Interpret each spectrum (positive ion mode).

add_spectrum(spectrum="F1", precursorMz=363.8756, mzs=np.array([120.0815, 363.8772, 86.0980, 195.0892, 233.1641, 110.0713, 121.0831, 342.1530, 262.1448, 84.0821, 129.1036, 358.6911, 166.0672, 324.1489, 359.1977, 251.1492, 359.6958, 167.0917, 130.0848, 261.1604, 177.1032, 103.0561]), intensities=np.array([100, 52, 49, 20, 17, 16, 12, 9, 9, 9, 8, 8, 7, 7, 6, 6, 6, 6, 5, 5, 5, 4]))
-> Low-mass fragments fit 120.0815 C8H10N+, 110.0713 C5H8N3+. No formula scored well. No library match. Retention time: 193 s.

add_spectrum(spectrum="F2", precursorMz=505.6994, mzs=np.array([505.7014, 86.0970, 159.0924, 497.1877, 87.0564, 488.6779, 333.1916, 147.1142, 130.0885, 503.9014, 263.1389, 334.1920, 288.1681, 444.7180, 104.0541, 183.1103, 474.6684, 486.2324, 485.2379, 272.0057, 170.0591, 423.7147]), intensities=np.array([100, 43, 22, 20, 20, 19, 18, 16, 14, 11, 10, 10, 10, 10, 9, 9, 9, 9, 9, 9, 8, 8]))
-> Low-mass fragments fit 159.0924 C10H11N2+, 86.0970 C5H12N+. No formula scored well. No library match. Retention time: 195 s.

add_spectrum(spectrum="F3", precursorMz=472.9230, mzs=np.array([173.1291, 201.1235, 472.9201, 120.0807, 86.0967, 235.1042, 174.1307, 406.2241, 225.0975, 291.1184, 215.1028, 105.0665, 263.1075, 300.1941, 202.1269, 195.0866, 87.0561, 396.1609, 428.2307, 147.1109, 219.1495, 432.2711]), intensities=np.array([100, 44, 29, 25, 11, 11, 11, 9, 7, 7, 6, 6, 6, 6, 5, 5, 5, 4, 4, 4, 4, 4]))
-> Low-mass fragments fit 173.1291 C8H17N2O2+, 120.0807 C8H10N+, 105.0665 C3H9N2O2+, 86.0967 C5H12N+. No formula scored well. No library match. Retention time: 196 s.

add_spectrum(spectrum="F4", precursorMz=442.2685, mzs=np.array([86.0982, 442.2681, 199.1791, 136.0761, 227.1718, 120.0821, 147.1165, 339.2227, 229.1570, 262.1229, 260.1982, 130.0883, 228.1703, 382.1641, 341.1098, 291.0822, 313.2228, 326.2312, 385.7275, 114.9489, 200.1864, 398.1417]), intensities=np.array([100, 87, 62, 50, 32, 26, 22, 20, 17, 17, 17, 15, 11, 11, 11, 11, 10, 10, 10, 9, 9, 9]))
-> Low-mass fragments fit 136.0761 C8H10NO+. No formula scored well. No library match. Retention time: 198 s.

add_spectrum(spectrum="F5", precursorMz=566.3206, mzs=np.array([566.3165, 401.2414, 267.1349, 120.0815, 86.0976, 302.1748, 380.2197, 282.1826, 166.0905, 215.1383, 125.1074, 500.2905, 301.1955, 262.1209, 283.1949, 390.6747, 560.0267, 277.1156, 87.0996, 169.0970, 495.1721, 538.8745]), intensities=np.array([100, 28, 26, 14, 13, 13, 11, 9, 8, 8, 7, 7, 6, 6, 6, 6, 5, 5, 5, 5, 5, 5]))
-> Low-mass fragments fit 125.1074 C7H13N2+, 120.0815 C8H10N+. Candidate ion formulas, none certain: C25H49N3O9P+ 0.19. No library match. Retention time: 203 s.

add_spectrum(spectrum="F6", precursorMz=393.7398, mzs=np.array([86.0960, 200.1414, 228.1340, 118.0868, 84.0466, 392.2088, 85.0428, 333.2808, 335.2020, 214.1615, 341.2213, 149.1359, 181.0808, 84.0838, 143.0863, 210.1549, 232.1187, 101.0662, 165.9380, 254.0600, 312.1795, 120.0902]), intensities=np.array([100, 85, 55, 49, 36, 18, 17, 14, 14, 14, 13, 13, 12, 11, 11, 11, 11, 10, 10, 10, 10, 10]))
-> Low-mass fragments fit 143.0863 C11H11+, 118.0868 C5H12NO2+. No formula scored well. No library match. Retention time: 230 s.

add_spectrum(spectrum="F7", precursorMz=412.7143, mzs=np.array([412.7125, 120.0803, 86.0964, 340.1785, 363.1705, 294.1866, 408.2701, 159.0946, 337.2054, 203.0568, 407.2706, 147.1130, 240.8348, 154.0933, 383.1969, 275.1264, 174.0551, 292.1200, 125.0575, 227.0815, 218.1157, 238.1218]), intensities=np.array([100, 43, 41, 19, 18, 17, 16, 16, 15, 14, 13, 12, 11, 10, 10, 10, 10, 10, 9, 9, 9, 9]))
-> Low-mass fragments fit 147.1130 C6H15N2O2+, 86.0964 C5H12N+. No formula scored well. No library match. Retention time: 230 s.

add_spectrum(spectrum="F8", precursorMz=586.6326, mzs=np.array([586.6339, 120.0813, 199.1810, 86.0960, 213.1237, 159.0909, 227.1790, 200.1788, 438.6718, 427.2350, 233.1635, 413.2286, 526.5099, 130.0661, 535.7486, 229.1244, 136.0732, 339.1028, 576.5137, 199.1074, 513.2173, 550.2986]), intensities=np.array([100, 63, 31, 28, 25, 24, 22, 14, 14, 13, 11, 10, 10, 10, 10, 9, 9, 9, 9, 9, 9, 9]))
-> Low-mass fragments fit 130.0661 C9H8N+, 120.0813 C8H10N+. No formula scored well. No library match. Retention time: 240 s.

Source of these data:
Species: Mus musculus
Instrument: maXis
Genotype: wild type
Extract: ethanol-water (9:1)
Time: 11 months
Treatment: high-fat diet
Health: NASH, obesity, HCC
Strain: C57Bl/6
Method: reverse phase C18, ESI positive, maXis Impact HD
Material: feces
Antibiotics: none
Dataset: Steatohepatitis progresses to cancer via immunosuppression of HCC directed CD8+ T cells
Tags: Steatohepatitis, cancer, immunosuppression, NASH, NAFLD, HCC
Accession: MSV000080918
